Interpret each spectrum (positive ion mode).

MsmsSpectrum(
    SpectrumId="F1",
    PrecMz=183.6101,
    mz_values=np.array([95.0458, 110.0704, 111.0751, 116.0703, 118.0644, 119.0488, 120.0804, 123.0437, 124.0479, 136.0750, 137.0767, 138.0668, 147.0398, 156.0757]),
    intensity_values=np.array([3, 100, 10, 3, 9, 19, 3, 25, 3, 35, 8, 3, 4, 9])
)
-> No formula scored well. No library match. tR 1.7 min.

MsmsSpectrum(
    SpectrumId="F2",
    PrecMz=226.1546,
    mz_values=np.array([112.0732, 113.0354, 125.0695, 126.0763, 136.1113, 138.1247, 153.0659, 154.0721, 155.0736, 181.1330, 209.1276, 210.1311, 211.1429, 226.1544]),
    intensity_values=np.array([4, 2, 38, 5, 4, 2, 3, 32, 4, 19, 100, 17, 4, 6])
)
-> Best ion formula, uncertain: C11H20N3O2+. This scan alone may not settle the call. tR 1.4 min.
Peak formulas, by exact mass: 226.1544: C11H20N3O2+ (precursor); 209.1276: C11H17N2O2+; 181.1330: C10H17N2O+; 154.0721: C7H10N2O2+•; 125.0695: C6H9N2O+

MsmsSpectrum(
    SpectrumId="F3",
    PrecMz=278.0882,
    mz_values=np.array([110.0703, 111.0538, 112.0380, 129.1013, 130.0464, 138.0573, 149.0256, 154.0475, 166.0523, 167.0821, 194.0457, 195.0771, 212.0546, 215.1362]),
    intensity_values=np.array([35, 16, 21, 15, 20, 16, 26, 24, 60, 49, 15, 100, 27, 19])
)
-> Fragments with one fitting formula: 110.0703 C5H8N3+. Commonly read as 110.0703 (histidine immonium), though other structures fit. No formula scored well. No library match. tR 1.5 min.

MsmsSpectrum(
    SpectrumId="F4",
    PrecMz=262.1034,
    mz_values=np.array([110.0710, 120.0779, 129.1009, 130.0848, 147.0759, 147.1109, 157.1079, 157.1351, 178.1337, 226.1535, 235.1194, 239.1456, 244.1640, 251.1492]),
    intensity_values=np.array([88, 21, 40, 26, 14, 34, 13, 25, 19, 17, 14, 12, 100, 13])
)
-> Best ion formula, uncertain: C9H16N3O6+. This scan alone may not settle the call. Much of the strong signal is not assigned to this ion. tR 1.6 min.

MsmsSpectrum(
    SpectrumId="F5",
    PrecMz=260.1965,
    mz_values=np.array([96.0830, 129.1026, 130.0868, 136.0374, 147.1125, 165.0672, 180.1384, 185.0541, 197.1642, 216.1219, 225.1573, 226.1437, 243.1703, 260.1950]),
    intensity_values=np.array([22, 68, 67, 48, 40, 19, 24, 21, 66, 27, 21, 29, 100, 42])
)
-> Best ion formula, uncertain: C12H26N3O3+. tR 1.2 min.

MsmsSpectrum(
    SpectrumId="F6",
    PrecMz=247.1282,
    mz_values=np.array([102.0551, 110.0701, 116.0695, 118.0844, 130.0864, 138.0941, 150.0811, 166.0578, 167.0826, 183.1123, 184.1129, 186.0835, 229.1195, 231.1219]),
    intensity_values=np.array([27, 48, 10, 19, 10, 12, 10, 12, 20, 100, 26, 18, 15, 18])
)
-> Best ion formula, uncertain: C10H19N2O5+. tR 1.4 min.

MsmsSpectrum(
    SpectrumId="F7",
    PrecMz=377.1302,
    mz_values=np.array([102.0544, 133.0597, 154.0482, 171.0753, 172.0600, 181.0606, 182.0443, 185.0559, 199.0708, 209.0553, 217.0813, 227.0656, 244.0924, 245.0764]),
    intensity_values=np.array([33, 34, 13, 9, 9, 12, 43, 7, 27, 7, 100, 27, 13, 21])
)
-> [M+H]+ of C13H20N4O9; a weak lead is Asp-Glu-Asn, NC(=O)CC(NC(=O)C(CCC(=O)O)NC(=O)C(N)CC(=O)O)C(=O)O or something close to it. tR 1.7 min.
Peak formulas, by exact mass: 245.0764: C9H13N2O6+; 244.0924: C9H14N3O5+; 227.0656: C9H11N2O5+; 217.0813: C8H13N2O5+; 209.0553: C9H9N2O4+; 199.0708: C8H11N2O4+; 182.0443: C8H8NO4+; 181.0606: C8H9N2O3+; 172.0600: C7H10NO4+; 171.0753: C7H11N2O3+; 133.0597: C4H9N2O3+; 102.0544: C4H8NO2+
Candidates for C13H20N4O9 [M+H]+, with the chance of each: Asp-Glu-Asn, NC(=O)CC(NC(=O)C(CCC(=O)O)NC(=O)C(N)CC(=O)O)C(=O)O, p=0.65; none of these, p=0.35

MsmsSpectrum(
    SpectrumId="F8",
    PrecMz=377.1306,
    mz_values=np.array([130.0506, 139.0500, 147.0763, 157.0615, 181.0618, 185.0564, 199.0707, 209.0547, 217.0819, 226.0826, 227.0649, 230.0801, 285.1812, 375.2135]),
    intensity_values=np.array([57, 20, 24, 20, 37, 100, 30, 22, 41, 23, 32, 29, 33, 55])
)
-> Fragments with one fitting formula: 139.0500 C6H7N2O2+. No formula scored well. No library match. tR 1.5 min.

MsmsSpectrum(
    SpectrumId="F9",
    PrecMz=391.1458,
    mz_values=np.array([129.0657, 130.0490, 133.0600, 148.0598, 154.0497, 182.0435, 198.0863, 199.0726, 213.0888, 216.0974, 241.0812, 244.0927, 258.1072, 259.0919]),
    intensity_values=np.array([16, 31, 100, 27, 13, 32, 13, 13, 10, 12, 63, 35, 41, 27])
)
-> [M+H]+ of C14H22N4O9; a weak lead is Glu-Glu-Asn, NC(=O)CC(NC(=O)C(CCC(=O)O)NC(=O)C(N)CCC(=O)O)C(=O)O or something close to it. tR 1.7 min.
Peak formulas, by exact mass: 259.0919: C10H15N2O6+; 258.1072: C10H16N3O5+; 241.0812: C10H13N2O5+; 216.0974: C8H14N3O4+; 213.0888: C12H11N3O+•; 199.0726: C11H9N3O+•; 198.0863: C8H12N3O3+; 182.0435: C8H8NO4+; 154.0497: C7H8NO3+; 148.0598: C5H10NO4+; 133.0600: C4H9N2O3+; 130.0490: C5H8NO3+; 129.0657: C5H9N2O2+

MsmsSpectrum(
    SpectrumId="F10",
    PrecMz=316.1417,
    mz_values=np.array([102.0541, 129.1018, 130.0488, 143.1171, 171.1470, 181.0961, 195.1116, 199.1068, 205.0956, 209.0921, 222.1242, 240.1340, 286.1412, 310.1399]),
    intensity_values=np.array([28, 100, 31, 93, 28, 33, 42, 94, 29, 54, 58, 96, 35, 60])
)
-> Fragments with one fitting formula: 143.1171 C7H15N2O+, 130.0488 C5H8NO3+, 129.1018 C6H13N2O+, 102.0541 C4H8NO2+. Tentative formulas, best first: C13H23N3O4P+, score 0.14. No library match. tR 1.8 min.

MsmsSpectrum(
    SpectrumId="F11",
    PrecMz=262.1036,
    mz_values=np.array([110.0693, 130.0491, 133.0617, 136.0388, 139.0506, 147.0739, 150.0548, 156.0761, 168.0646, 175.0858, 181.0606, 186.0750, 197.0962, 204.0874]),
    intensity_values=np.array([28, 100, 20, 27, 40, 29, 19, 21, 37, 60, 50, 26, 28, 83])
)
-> Best ion formula, uncertain: C9H16N3O6+. This scan alone may not settle the call. tR 1.5 min.

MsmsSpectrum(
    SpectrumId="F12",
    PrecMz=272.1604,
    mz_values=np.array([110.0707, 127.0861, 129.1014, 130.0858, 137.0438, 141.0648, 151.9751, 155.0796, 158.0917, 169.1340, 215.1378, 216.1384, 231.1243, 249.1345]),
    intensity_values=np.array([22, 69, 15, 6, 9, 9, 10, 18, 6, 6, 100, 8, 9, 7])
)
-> [M+H]+ of C12H21N3O4; a weak lead is Gly-Pro-Val, CC(C)C(NC(=O)C1CCCN1C(=O)CN)C(=O)O or something close to it. tR 1.9 min.
Peak formulas, by exact mass: 215.1378: C10H19N2O3+; 158.0917: C6H12N3O2+; 141.0648: C6H9N2O2+; 130.0858: C6H12NO2+; 129.1014: C6H13N2O+; 127.0861: C6H11N2O+; 110.0707: C5H8N3+
Candidates for C12H21N3O4 [M+H]+, with the chance of each: Gly-Pro-Val, CC(C)C(NC(=O)C1CCCN1C(=O)CN)C(=O)O, p=0.60; none of these, p=0.40

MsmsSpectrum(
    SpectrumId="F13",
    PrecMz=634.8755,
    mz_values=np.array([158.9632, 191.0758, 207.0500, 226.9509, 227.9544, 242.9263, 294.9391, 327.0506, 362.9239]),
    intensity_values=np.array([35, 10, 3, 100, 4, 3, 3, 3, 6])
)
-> Reads as inorganic or metal-containing ion. tR 1.0 min.

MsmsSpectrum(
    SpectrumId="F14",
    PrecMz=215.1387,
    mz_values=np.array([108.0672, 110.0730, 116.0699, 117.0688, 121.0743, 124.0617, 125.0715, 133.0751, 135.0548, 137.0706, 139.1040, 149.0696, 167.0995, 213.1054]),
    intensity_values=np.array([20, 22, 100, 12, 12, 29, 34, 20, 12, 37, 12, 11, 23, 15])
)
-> Ion C10H19N2O3+, likely [M+H]+ of C10H18N2O3; structure open. This scan alone may not settle the call. tR 1.8 min.
Peak formulas, by exact mass: 149.0696: C8H9N2O+; 137.0706: C7H9N2O+; 135.0548: C7H7N2O+; 133.0751: C8H9N2+; 124.0617: C6H8N2O+•; 117.0688: C9H9+; 116.0699: C5H10NO2+; 108.0672: C6H8N2+•

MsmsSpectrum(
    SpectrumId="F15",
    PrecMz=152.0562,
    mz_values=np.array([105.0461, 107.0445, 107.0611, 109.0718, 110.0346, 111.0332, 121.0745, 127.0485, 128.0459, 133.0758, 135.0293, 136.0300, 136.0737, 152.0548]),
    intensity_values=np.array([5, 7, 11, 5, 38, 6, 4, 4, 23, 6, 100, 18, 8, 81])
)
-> Composition C5H6N5O+; not identified further. This scan alone may not settle the call. tR 1.2 min.
Peak formulas, by exact mass: 152.0548: C5H6N5O+ (precursor); 135.0293: C5H3N4O+; 110.0346: C4H4N3O+

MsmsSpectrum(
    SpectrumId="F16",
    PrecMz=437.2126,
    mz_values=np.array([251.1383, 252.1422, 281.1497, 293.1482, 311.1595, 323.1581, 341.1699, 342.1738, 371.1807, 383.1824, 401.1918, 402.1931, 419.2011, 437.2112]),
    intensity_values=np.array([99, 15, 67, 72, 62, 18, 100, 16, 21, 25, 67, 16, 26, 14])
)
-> Mass differences fit H2O to 419.2011. No formula scored well. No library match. tR 2.0 min.

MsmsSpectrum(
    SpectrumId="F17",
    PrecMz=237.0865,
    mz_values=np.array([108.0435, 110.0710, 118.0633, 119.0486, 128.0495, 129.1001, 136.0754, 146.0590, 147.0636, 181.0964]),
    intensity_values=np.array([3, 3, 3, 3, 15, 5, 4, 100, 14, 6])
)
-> Ion C11H13N2O4+, likely [M+H]+ of C11H12N2O4; structure open. tR 1.9 min.
Peak formulas, by exact mass: 181.0964: C9H13N2O2+; 146.0590: C9H8NO+; 136.0754: C8H10NO+; 128.0495: C9H6N+
Candidates for C11H12N2O4 [M+H]+, with the chance of each: 3-(3-hydroxy-2-oxo-2,3-dihydro-1H-indol-3-yl)-alanine, NC(CC1(O)C(=O)Nc2ccccc21)C(=O)O, p=0.22; Formylkynurenine, NC(CC(=O)c1ccccc1NC=O)C(=O)O, p=0.11; none of these, p=0.67

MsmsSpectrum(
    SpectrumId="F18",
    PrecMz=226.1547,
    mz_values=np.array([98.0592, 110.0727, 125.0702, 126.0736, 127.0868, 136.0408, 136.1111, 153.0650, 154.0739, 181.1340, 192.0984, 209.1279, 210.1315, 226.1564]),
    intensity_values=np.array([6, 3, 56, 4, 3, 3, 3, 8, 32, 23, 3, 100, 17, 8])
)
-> Ion C11H20N3O2+, likely [M+H]+ of C11H19N3O2; structure open. Class: Carboxylic acids and derivatives. tR 1.4 min.
Peak formulas, by exact mass: 226.1564: C11H20N3O2+ (precursor); 209.1279: C11H17N2O2+; 154.0739: C7H10N2O2+•; 153.0650: C7H9N2O2+; 125.0702: C6H9N2O+; 98.0592: C5H8NO+
Candidates for C11H19N3O2 [M+H]+, with the chance of each: NCCCCC1NC(=O)C2CCCN2C1=O, p=0.39; none of these, p=0.61

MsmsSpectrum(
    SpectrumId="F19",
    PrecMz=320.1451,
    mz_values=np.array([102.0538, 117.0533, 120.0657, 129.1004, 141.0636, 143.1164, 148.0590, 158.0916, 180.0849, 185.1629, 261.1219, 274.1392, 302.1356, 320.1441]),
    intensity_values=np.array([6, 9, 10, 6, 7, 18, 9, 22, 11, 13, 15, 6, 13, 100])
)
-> Mass differences fit CH2O2 to 274.1392, C6H10O5 to 158.0916. Fragments with one fitting formula: 158.0916 C6H12N3O2+, 102.0538 C4H8NO2+. No formula scored well. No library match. tR 1.8 min.

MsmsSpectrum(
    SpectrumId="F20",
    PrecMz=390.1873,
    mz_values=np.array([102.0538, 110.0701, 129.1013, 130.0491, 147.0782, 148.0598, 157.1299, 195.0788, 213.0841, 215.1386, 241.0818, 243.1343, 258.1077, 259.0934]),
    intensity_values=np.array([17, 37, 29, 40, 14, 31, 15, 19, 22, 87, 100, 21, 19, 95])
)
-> [M+H]+ of C16H27N3O8; a weak lead is Glu-Leu-Glu, CC(C)CC(NC(=O)C(N)CCC(=O)O)C(=O)NC(CCC(=O)O)C(=O)O or something close to it. tR 2.0 min.
Peak formulas, by exact mass: 259.0934: C13H13N3O3+•; 258.1077: C10H16N3O5+; 241.0818: C10H13N2O5+; 215.1386: C10H19N2O3+; 195.0788: C14H11O+; 148.0598: C5H10NO4+; 147.0782: C8H9N3+•; 130.0491: C5H8NO3+; 129.1013: C6H13N2O+; 110.0701: C5H8N3+; 102.0538: C4H8NO2+

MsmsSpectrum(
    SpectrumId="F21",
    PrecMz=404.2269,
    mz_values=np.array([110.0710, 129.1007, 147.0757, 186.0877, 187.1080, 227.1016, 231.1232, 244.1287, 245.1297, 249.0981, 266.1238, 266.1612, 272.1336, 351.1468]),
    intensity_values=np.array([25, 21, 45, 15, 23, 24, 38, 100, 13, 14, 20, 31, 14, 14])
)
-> Fragments with one fitting formula: 147.0757 C5H11N2O3+. No formula scored well. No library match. tR 1.9 min.

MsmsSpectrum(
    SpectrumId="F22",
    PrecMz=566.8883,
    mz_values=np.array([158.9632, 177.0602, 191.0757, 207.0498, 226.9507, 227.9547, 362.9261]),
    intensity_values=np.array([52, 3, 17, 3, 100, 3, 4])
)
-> Reads as inorganic or metal-containing ion. tR 1.0 min.

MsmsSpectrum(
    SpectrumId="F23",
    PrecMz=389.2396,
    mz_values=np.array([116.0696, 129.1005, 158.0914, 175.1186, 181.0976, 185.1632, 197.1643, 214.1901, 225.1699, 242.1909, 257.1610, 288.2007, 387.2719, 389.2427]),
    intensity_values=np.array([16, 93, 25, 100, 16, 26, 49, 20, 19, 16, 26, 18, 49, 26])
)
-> Fragments with one fitting formula: 158.0914 C6H12N3O2+, 116.0696 C5H10NO2+. No formula scored well. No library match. tR 1.2 min.

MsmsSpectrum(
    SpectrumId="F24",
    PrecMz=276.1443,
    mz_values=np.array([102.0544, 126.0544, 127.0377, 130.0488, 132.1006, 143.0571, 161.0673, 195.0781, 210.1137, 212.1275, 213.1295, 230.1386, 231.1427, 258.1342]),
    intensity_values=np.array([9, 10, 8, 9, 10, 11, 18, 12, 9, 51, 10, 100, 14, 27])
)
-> Best ion formula, uncertain: C12H22NO6+. This scan alone may not settle the call. tR 1.7 min.
Peak formulas, by exact mass: 230.1386: C11H20NO4+; 212.1275: C11H18NO3+; 132.1006: C6H14NO2+; 130.0488: C5H8NO3+; 127.0377: C6H7O3+; 126.0544: C6H8NO2+; 102.0544: C4H8NO2+

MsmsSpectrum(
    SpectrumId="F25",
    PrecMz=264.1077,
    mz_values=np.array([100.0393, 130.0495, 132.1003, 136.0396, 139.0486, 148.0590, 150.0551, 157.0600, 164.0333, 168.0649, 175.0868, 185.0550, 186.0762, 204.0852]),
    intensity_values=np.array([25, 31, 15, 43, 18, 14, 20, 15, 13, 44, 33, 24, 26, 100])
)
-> Ion C10H18NO7+, likely [M+H]+ of C10H17NO7; structure open. This scan alone may not settle the call. tR 1.4 min.
Peak formulas, by exact mass: 204.0852: C8H14NO5+; 168.0649: C8H10NO3+; 164.0333: C8H6NO3+; 150.0551: C8H8NO2+; 148.0590: C5H10NO4+; 136.0396: C7H6NO2+; 132.1003: C6H14NO2+; 130.0495: C5H8NO3+; 100.0393: C4H6NO2+

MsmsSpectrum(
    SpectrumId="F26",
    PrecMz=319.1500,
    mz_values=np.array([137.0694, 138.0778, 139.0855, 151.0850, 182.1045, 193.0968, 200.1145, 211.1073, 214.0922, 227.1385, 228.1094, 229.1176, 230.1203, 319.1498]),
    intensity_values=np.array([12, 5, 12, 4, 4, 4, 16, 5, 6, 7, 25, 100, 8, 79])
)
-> Mass differences fit C6H12O6 to 139.0855. Tentative formulas, best first: C13H23N2O7+, score 0.73. Top candidate: [M+H]+ of C13H22N2O7. Under C13H23N2O7+: assigned ions: 229.1176 C10H17N2O4+, 227.1385 C11H19N2O3+, 211.1073 C10H15N2O3+, 139.0855 C7H11N2O+, 137.0694 C7H9N2O+. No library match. tR 1.0 min.

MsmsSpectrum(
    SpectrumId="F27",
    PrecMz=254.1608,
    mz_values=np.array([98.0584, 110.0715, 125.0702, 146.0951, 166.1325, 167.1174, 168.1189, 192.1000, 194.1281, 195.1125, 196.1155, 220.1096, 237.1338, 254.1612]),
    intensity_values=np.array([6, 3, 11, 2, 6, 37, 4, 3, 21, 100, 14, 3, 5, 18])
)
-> [M+H]+ of C11H19N5O2; a weak lead is Verpacamide A, NC(N)=NCCCC1NC(=O)C2CCCN2C1=O or something close to it. Class: Carboxylic acids and derivatives. tR 1.3 min.
Peak formulas, by exact mass: 254.1612: C11H20N5O2+ (precursor); 237.1338: C11H17N4O2+; 195.1125: C10H15N2O2+; 194.1281: C10H16N3O+; 167.1174: C9H15N2O+; 166.1325: C9H16N3+; 125.0702: C6H9N2O+
Candidates for C11H19N5O2 [M+H]+, with the chance of each: Verpacamide A, NC(N)=NCCCC1NC(=O)C2CCCN2C1=O, p=0.58; none of these, p=0.42

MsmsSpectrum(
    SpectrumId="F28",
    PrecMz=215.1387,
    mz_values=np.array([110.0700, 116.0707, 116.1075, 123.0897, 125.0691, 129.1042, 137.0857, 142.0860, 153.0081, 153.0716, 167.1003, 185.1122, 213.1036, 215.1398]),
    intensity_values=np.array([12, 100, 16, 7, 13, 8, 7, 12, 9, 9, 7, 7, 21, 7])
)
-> Ion C10H19N2O3+, likely [M+H]+ of C10H18N2O3; structure open. Class: Carboxylic acids and derivatives. tR 1.8 min.
Peak formulas, by exact mass: 215.1398: C10H19N2O3+ (precursor); 142.0860: C7H12NO2+; 116.0707: C5H10NO2+

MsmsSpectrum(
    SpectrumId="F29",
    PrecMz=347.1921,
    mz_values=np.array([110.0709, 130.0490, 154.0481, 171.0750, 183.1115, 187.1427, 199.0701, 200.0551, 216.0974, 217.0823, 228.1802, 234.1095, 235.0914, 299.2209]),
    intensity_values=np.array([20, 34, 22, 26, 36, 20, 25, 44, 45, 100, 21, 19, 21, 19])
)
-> Ion C14H27N4O6+, likely [M+H]+ of C14H26N4O6; structure open. Class: Polypeptides. tR 1.8 min.
Peak formulas, by exact mass: 235.0914: C8H15N2O6+; 216.0974: C8H14N3O4+; 200.0551: C8H10NO5+; 199.0701: C8H11N2O4+; 187.1427: C9H19N2O2+; 183.1115: C9H15N2O2+; 171.0750: C7H11N2O3+; 154.0481: C5H6N4O2+•; 130.0490: C5H8NO3+; 110.0709: C5H8N3+
Candidates for C14H26N4O6 [M+H]+, with the chance of each: Ile-Asn-Thr, CCC(C)C(N)C(=O)NC(CC(N)=O)C(=O)NC(C(=O)O)C(C)O, p=0.09; Leu-Asn-Thr, CC(C)CC(N)C(=O)NC(CC(N)=O)C(=O)NC(C(=O)O)C(C)O, p=0.08; none of these, p=0.83

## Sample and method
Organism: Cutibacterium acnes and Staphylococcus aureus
Mass spectrometer: maXis
Time: day 10
Material: culture supernatant
Strain: KPA171202 and JE2
Treatment: coculture
Extract: methanol-water (4:1)
Medium: BHI broth, anaerobic
Title: C.acnes and S.aureus BHI coculture
MassIVE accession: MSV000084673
